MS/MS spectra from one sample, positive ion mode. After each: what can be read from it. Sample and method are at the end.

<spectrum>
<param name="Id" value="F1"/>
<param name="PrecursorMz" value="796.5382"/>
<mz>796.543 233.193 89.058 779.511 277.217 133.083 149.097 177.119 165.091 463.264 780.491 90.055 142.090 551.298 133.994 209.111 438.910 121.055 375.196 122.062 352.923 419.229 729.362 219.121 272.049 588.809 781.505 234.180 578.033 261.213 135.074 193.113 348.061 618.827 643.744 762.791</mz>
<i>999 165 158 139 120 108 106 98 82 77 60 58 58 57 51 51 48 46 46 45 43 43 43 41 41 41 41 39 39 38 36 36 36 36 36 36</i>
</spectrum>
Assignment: Best ion formula, uncertain: C40H78NO14+. This scan alone may not settle the call. RT 9.9 min.

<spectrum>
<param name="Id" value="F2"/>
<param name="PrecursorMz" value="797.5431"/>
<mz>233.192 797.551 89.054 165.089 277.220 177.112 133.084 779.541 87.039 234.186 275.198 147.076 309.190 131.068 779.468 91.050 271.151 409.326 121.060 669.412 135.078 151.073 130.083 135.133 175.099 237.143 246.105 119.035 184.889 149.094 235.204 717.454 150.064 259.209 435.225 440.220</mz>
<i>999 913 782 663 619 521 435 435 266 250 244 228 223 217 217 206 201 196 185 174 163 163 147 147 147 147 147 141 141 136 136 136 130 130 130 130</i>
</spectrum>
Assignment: Best ion formula, uncertain: C40H78NO14+. What was isolated is the M+1 isotope of that ion. RT 9.9 min.

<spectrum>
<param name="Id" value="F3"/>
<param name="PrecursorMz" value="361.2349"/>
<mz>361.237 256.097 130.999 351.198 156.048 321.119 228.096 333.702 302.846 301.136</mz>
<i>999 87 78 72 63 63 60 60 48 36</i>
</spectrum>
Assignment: Best ion formula, uncertain: C22H33O4+. This scan alone may not settle the call. RT 10.0 min.

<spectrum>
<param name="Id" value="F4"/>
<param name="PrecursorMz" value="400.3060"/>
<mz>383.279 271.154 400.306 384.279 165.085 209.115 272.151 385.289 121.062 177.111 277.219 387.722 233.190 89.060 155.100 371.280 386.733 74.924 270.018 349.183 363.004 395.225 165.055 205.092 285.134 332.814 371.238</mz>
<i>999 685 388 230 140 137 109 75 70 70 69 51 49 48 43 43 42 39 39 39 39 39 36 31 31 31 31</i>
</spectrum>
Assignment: Composition C22H42NO5+; not identified further. This scan alone may not settle the call. Estimated probability 0.95. RT 10.1 min.
Fragment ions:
400.306 C22H42NO5+ (precursor)
383.279 C22H39O5+ (loss of NH3)
371.280 C21H39O5+ (loss of CH3N)
271.154 C14H23O5+ (loss of C8H19N)
209.115 C12H17O3+ (loss of C10H25NO2)

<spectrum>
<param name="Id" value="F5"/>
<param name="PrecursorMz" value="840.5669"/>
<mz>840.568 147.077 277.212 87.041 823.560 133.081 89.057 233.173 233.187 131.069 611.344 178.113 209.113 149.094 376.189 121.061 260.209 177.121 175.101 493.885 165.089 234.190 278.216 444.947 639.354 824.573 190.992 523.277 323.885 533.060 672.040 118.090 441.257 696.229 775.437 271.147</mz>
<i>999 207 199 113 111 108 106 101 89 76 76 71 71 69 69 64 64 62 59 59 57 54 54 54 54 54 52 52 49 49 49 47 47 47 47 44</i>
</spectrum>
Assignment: Best ion formula, uncertain: C42H82NO15+. This spectrum alone may not be enough to confirm it. RT 10.2 min.

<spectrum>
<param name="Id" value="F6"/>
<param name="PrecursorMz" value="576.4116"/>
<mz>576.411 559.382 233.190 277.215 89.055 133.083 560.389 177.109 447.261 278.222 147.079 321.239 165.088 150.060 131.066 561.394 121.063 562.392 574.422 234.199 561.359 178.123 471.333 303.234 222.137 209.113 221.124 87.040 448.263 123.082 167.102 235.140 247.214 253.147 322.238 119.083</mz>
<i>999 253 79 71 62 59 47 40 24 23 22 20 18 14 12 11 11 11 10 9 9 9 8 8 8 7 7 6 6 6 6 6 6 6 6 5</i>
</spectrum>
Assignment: [M+NH4]+ of C30H54O9, probably Anapoe-X-114, CC(C)(C)CC(C)(C)c1ccc(OCCOCCOCCOCCOCCOCCOCCOCCO)cc1. Likely class: Benzene and substituted derivatives. Estimated probability 0.74. RT 10.2 min.
Fragment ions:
576.411 C30H58NO9+ (precursor)
559.382 C30H55O9+ (loss of NH3)
447.261 C22H39O9+ (piece *c1ccc(OCCOCCOCCOCCOCCOCCOCCOCCO)cc1)
147.079 C10H11O+
Possible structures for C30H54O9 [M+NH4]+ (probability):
0.74 Anapoe-X-114, CC(C)(C)CC(C)(C)c1ccc(OCCOCCOCCOCCOCCOCCOCCOCCO)cc1
0.04 CCCCCCCCc1ccc(OCCOCCOCCOCCOCCOCCOCCOCCO)cc1
0.22 something else

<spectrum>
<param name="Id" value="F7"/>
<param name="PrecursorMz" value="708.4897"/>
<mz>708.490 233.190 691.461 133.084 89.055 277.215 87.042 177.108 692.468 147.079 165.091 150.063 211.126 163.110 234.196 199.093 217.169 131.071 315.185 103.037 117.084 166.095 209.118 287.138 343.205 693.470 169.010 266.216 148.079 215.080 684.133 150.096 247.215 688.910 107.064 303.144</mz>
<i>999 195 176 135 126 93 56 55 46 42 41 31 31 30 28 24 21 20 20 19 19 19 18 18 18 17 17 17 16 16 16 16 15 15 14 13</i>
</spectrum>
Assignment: Best ion formula, uncertain: C36H70NO12+. Estimated probability 0.54. RT 10.3 min.
Fragment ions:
708.490 C36H70NO12+ (precursor)
691.461 C36H67O12+ (loss of NH3)
343.205 C25H27O+
303.144 C14H23O7+
163.110 C11H15O+
147.079 C10H11O+
103.037 C4H7O3+
Possible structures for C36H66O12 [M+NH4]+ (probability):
0.20 Octoxynol-11, CC(C)(C)CC(C)(C)c1ccc(OCCOCCOCCOCCOCCOCCOCCOCCOCCOCCOCCO)cc1
0.07 CCCCCCCCc1ccc(OCCOCCOCCOCCOCCOCCOCCOCCOCCOCCOCCO)cc1
0.73 something else

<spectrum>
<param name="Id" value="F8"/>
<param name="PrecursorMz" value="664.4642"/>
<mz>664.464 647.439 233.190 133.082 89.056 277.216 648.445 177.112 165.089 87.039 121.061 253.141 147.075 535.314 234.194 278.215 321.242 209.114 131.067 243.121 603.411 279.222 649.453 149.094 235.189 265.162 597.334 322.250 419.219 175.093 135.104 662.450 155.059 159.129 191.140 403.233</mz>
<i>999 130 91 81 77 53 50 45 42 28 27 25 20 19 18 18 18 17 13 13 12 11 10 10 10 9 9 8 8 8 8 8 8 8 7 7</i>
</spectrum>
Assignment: Tentatively Oxtoxynol-10, CC(C)(C)CC(C)(C)c1ccc(OCCOCCOCCOCCOCCOCCOCCOCCOCCOCCO)cc1 (C34H62O11, [M+NH4]+). Likely class: Benzene and substituted derivatives. Estimated probability 0.58. RT 10.3 min.
Fragment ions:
664.464 C34H66NO11+ (precursor)
647.439 C34H63O11+ (loss of NH3)
603.411 C32H59O10+ (loss of C2H7NO)
535.314 C26H47O11+ (loss of C8H19N)
403.233 C20H35O8+
322.250 C23H32N+
321.242 C20H33O3+
265.162 C12H25O6+
253.141 C14H21O4+
243.121 C12H19O5+
235.189 C12H27O4+
149.094 C10H13O+
Possible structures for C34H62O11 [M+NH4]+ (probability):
0.58 Oxtoxynol-10, CC(C)(C)CC(C)(C)c1ccc(OCCOCCOCCOCCOCCOCCOCCOCCOCCOCCO)cc1
0.10 CCCCCCCCc1ccc(OCCOCCOCCOCCOCCOCCOCCOCCOCCOCCO)cc1
0.04 CCCCCC(C)(C)c1ccc(OCCOCCOCCOCCOCCOCCOCCOCCOCCOCCO)cc1
0.28 something else

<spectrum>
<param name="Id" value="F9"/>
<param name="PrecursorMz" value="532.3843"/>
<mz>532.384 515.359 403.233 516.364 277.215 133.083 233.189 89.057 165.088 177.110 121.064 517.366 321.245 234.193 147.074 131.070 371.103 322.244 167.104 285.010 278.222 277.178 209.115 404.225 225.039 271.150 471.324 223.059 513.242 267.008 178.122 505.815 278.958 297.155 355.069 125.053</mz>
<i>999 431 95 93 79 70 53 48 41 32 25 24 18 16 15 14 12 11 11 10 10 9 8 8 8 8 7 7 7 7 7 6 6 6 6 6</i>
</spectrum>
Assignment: [M+NH4]+ of C28H50O8, probably CC(C)(C)CC(C)(C)c1ccc(OCCOCCOCCOCCOCCOCCOCCO)cc1. Likely class: Benzene and substituted derivatives. Estimated probability 0.75. RT 10.3 min.
Fragment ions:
532.384 C28H54NO8+ (precursor)
515.359 C28H51O8+ (loss of NH3)
403.233 C20H35O8+ (piece *c1ccc(OCCOCCOCCOCCOCCOCCOCCO)cc1)
Possible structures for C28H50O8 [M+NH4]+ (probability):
0.75 CC(C)(C)CC(C)(C)c1ccc(OCCOCCOCCOCCOCCOCCOCCO)cc1
0.04 CCCCCC(C)(C)c1ccc(OCCOCCOCCOCCOCCOCCOCCO)cc1
0.21 something else

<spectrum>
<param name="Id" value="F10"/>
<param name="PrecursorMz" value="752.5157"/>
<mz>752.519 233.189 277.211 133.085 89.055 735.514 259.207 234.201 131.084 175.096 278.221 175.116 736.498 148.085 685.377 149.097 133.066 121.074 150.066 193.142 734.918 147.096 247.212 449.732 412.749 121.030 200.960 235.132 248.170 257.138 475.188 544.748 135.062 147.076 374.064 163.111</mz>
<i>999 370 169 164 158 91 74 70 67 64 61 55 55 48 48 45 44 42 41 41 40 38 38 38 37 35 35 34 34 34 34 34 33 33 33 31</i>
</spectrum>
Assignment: Best ion formula, uncertain: C38H74NO13+. Estimated probability 0.54. RT 10.3 min.
Fragment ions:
752.519 C38H74NO13+ (precursor)
257.138 C13H21O5+
235.132 C14H19O3+
193.142 C9H21O4+
175.096 C8H15O4+
163.111 C11H15O+
149.097 C10H13O+
131.084 C10H11+

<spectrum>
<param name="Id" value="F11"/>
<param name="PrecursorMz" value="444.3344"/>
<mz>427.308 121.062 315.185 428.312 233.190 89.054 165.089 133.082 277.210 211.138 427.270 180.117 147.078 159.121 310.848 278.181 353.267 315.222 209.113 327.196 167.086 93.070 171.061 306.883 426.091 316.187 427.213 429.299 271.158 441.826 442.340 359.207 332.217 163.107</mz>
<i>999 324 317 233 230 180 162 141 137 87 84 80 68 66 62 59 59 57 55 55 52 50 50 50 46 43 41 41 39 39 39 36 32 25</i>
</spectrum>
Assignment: Composition C24H46NO6+; not identified further. This scan alone may not settle the call. RT 10.4 min.

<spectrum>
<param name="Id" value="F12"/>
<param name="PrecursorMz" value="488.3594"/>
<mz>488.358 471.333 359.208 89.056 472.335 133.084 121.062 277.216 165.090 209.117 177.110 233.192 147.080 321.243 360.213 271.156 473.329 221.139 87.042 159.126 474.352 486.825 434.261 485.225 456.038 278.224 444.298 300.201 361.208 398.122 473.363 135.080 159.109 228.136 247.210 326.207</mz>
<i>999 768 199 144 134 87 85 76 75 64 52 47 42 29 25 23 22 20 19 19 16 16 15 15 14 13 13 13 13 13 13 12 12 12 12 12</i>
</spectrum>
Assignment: [M+NH4]+ of C26H46O7, probably CC(C)(C)CC(C)(C)c1ccc(OCCOCCOCCOCCOCCOCCO)cc1. Likely class: Benzene and substituted derivatives. Estimated probability 0.76. RT 10.4 min.
Fragment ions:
488.358 C26H50NO7+ (precursor)
471.333 C26H47O7+ (loss of NH3)
359.208 C18H31O7+ (piece *c1ccc(OCCOCCOCCOCCOCCOCCO)cc1)
209.117 C12H17O3+
147.080 C10H11O+
Possible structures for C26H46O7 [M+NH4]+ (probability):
0.76 CC(C)(C)CC(C)(C)c1ccc(OCCOCCOCCOCCOCCOCCO)cc1
0.24 something else

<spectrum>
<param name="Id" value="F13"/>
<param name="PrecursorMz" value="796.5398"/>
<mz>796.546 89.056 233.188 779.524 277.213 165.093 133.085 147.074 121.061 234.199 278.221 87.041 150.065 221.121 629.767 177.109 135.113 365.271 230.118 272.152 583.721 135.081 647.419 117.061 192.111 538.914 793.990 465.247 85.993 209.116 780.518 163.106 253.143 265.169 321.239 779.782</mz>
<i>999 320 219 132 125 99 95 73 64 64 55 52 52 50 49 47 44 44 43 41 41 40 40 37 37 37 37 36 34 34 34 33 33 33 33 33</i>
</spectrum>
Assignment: Best ion formula, uncertain: C40H78NO14+. This scan alone may not settle the call. RT 10.4 min.

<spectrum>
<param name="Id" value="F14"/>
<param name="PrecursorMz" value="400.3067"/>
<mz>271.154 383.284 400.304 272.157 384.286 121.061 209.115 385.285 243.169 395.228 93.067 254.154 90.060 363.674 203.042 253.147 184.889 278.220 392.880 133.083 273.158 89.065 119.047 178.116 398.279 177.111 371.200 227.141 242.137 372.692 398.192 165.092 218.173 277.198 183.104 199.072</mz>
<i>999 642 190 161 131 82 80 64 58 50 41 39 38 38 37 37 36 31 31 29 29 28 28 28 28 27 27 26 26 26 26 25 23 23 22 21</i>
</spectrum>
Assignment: Tentatively Triton X-45(n=4), CC(C)(C)CC(C)(C)c1ccc(OCCOCCOCCOCCO)cc1 (C22H38O5, [M+NH4]+). Likely class: Benzene and substituted derivatives. This scan alone may not settle the call. Estimated probability 0.52. RT 10.6 min.
Fragment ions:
400.304 C22H42NO5+ (precursor)
271.154 C14H23O5+ (loss of C8H19N)
209.115 C12H17O3+ (loss of C10H25NO2)
Possible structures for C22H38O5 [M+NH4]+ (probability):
0.52 Triton X-45(n=4), CC(C)(C)CC(C)(C)c1ccc(OCCOCCOCCOCCO)cc1
0.48 something else

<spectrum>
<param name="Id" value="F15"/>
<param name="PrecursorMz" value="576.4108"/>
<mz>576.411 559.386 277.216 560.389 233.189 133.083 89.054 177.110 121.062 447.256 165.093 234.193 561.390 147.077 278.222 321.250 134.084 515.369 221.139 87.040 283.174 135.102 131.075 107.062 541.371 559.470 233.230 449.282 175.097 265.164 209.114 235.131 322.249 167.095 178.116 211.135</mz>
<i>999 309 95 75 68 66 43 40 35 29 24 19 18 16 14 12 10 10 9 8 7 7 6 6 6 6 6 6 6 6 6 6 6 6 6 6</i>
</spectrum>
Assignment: [M+NH4]+ of C30H54O9, probably Anapoe-X-114, CC(C)(C)CC(C)(C)c1ccc(OCCOCCOCCOCCOCCOCCOCCOCCO)cc1. Likely class: Benzene and substituted derivatives. Estimated probability 0.74. RT 10.7 min.
Fragment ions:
576.411 C30H58NO9+ (precursor)
559.386 C30H55O9+ (loss of NH3)
447.256 C22H39O9+ (piece *c1ccc(OCCOCCOCCOCCOCCOCCOCCOCCO)cc1)
Possible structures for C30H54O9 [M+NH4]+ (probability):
0.74 Anapoe-X-114, CC(C)(C)CC(C)(C)c1ccc(OCCOCCOCCOCCOCCOCCOCCOCCO)cc1
0.04 CCCCCCCCc1ccc(OCCOCCOCCOCCOCCOCCOCCOCCO)cc1
0.22 something else

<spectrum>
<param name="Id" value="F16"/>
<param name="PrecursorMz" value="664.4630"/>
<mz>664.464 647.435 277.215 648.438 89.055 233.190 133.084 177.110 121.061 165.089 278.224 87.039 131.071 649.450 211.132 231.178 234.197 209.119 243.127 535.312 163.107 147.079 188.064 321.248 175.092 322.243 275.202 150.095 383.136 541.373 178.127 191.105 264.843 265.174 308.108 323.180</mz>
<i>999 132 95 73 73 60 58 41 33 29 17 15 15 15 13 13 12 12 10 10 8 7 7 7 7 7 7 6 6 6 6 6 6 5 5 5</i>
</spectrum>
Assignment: Tentatively Oxtoxynol-10, CC(C)(C)CC(C)(C)c1ccc(OCCOCCOCCOCCOCCOCCOCCOCCOCCOCCO)cc1 (C34H62O11, [M+NH4]+). Likely class: Benzene and substituted derivatives. Estimated probability 0.59. RT 10.8 min.
Fragment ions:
664.464 C34H66NO11+ (precursor)
647.435 C34H63O11+ (loss of NH3)
535.312 C26H47O11+ (loss of C8H19N)
323.180 C25H23+
275.202 C18H27O2+
211.132 C12H19O3+
191.105 C12H15O2+
147.079 C10H11O+
131.071 C6H11O3+
Possible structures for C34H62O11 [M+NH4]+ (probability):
0.59 Oxtoxynol-10, CC(C)(C)CC(C)(C)c1ccc(OCCOCCOCCOCCOCCOCCOCCOCCOCCOCCO)cc1
0.10 CCCCCCCCc1ccc(OCCOCCOCCOCCOCCOCCOCCOCCOCCOCCO)cc1
0.04 CCCCCC(C)(C)c1ccc(OCCOCCOCCOCCOCCOCCOCCOCCOCCOCCO)cc1
0.27 something else

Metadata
Mass spectrometer: maXis 4G
Run type: blank
Data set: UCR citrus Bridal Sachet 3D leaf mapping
